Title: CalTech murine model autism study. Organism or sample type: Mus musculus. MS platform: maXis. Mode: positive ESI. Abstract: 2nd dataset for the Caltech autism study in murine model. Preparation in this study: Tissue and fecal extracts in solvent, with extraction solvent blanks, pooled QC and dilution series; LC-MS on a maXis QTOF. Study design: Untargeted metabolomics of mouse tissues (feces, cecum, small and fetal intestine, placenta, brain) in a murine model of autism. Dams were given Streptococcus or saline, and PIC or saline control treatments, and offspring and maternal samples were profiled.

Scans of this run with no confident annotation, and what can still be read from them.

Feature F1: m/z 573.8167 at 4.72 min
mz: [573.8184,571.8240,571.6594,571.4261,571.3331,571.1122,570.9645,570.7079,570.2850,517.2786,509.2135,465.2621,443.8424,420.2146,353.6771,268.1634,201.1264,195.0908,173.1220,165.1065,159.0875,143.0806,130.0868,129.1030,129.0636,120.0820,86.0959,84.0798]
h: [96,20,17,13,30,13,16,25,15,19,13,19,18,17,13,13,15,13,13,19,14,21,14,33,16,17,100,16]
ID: Small ions: 86.0959 C5H12N+, 84.0798 C5H10N+. Commonly read as 86.0959 (leucine or isoleucine immonium), 84.0798 (lysine or pipecolate immonium), though other structures fit. Formula: undetermined. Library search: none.

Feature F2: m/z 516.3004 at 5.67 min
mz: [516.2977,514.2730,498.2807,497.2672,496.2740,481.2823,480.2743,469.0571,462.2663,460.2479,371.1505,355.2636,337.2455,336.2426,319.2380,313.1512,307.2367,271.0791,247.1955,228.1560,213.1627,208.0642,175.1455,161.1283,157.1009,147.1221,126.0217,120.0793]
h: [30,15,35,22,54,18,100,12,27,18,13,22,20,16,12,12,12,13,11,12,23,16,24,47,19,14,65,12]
label: ["C26H46NO7S+ precursor",null,null,null,null,null,"C26H42NO5S+ (2 H2O lost)",null,"C26H40NO4S+ (3 H2O lost)",null,"C18H27O6S+",null,null,null,"C24H31+",null,null,null,null,"C12H22NO3+","C16H21+","C7H14NO4S+","C13H19+",null,"C12H13+",null,"C2H8NO3S+","C8H10N+"]
ID: Best ion formula, uncertain: C26H46NO7S+. Class: Steroids and steroid derivatives. (p = 0.87)

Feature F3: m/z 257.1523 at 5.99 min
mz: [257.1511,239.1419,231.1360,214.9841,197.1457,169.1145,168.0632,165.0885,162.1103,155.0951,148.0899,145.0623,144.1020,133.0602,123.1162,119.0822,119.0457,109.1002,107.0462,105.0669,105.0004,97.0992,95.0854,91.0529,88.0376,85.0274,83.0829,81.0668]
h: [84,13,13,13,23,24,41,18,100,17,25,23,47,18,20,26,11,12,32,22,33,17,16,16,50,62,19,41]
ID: Best ion formula, uncertain: C17H21O2+. This scan alone may not settle the call. Some main peaks are unassigned, so the spectrum may be mixed.

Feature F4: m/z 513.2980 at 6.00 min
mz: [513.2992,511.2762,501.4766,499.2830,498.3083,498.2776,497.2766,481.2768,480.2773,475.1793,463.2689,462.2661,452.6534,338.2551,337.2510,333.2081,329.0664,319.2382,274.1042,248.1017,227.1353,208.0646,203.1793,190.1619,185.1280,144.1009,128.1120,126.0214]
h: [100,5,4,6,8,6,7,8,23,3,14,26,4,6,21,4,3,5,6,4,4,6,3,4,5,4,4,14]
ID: Ranked ion formulas (unconfirmed): C26H45N2O6S+, score 0.13. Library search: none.

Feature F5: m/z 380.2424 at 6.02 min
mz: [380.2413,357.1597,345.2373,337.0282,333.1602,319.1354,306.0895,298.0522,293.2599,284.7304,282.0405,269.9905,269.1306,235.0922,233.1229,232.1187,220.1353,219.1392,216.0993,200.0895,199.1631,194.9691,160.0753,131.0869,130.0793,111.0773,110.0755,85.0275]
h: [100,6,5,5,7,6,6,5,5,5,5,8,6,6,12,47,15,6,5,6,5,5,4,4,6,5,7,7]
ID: Best ion formula, uncertain: C19H35NNaO5+. This ion alone may not settle the call.

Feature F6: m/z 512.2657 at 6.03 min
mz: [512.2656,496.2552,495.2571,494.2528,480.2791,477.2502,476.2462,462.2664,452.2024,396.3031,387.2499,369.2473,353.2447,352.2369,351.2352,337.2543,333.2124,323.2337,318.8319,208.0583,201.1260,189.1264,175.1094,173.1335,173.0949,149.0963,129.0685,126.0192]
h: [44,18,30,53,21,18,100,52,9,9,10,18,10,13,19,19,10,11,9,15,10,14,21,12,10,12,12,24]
label: ["C26H42NO7S+ precursor",null,null,"C26H40NO6S+ (H2O lost)",null,null,"C26H38NO5S+ (2 H2O lost)",null,null,null,"C24H35O4+",null,"C24H33O2+",null,null,null,null,"C23H31O+",null,"C10H10NO4+","C14H17O+","C13H17O+","C12H15O+","C10H21S+","C12H13O+","C10H13O+","C10H9+",null]
ID: C26H42NO7S+; most likely C26H41NO7S as [M+H]+. No structure assigned. Class: Steroids and steroid derivatives. (p = 0.82).
Possible structures for C26H41NO7S [M+H]+ (probability): CC(CCC(=O)NCCS(=O)(=O)O)C1CCC2C3C(=O)C(=O)C4CC(O)CCC4(C)C3CCC12C (in silico) (0.06) | CC(CCC(=O)NCCS(=O)(=O)O)C1CCC2C3C(O)CC4=CC(=O)CCC4(C)C3CC(O)C12C (in silico) (0.05) | none of these (0.89)

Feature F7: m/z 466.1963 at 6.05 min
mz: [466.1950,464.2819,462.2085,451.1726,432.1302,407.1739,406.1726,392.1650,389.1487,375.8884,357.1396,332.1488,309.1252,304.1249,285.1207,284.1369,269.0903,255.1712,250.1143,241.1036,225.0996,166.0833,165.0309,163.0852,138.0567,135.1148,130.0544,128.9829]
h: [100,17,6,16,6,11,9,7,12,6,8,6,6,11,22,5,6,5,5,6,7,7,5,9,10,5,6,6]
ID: Neutral losses: C2H4O2 to 406.1726. Formula: undetermined. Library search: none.

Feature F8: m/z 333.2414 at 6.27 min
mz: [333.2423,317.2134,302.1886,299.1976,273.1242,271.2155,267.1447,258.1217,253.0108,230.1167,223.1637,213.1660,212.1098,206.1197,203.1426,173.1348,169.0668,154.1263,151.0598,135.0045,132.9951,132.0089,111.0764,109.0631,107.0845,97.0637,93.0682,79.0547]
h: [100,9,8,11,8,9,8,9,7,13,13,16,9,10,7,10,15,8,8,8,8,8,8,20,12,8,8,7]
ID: Best ion formula, uncertain: C21H33O3+.

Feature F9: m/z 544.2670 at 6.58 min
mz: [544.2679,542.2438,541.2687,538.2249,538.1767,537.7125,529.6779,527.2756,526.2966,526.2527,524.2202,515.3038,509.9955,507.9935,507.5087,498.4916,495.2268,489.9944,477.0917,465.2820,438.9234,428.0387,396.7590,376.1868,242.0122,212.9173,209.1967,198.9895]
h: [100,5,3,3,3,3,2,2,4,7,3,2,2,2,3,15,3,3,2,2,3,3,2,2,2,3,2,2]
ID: Neutral losses: H2O to 526.2527. Formula: undetermined. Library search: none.

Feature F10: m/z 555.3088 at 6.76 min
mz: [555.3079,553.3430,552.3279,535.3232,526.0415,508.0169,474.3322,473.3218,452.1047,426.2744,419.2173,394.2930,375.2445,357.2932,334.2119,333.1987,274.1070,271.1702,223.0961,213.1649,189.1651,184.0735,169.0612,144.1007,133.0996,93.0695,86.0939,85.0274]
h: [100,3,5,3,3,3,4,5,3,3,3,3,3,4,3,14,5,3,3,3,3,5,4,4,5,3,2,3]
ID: Neutral losses: C6H12O6 to 375.2445. Small ions: 93.0695 C7H9+. Formula: undetermined. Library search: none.

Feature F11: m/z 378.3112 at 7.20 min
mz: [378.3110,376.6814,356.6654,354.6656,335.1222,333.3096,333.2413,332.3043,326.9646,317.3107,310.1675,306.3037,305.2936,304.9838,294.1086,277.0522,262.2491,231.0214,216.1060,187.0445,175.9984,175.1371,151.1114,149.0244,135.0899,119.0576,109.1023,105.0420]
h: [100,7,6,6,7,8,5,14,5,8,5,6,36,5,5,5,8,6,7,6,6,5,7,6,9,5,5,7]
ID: Neutral losses: CH2O2 to 332.3043. Ranked ion formulas (unconfirmed): C22H40N3O2+, score 0.39. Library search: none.

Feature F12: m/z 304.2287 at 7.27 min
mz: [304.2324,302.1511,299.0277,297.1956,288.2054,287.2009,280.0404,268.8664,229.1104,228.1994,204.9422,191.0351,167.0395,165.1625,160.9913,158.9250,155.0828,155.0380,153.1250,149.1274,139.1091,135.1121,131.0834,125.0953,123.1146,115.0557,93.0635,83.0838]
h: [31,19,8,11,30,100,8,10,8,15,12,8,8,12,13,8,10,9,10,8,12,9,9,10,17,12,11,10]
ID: Neutral losses: NH3 to 287.2009. Small ions: 83.0838 C6H11+. Formula: undetermined. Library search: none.

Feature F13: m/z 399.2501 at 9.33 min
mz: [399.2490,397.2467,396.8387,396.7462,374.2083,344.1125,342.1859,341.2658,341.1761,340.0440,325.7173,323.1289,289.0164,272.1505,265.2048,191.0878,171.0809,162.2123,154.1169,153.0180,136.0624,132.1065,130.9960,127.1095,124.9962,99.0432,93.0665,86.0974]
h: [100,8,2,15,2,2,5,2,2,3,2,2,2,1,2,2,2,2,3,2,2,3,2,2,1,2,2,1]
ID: Best ion formula, uncertain: C23H36NaO4+. This ion alone may not settle the call.

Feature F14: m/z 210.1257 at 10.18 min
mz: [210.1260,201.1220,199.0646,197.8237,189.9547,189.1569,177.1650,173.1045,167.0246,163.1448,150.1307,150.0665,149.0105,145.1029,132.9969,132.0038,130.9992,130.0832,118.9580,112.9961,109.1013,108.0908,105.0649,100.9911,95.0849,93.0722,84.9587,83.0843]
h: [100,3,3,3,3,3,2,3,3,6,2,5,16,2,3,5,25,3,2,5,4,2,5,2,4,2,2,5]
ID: Small ions: 109.1013 C8H13+, 95.0849 C7H11+, 83.0843 C6H11+. Formula: undetermined. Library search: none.

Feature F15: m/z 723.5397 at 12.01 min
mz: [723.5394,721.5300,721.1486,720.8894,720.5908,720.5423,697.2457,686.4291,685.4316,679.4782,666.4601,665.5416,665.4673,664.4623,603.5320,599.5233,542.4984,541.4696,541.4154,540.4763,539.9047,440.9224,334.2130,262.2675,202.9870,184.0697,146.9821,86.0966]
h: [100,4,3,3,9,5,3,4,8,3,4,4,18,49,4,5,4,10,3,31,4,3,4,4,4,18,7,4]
label: ["C39H77N2NaO6P+ precursor",null,null,null,null,null,null,null,null,"C36H69N2NaO6P+ (C3H8 lost)",null,null,null,"C36H68NNaO6P+ (C3H9N lost)",null,null,null,null,null,null,null,null,null,null,null,null,null,"C5H12N+"]
ID: C39H77N2NaO6P+; most likely C39H77N2O6P as [M+Na]+. No structure assigned. (p = 0.74)
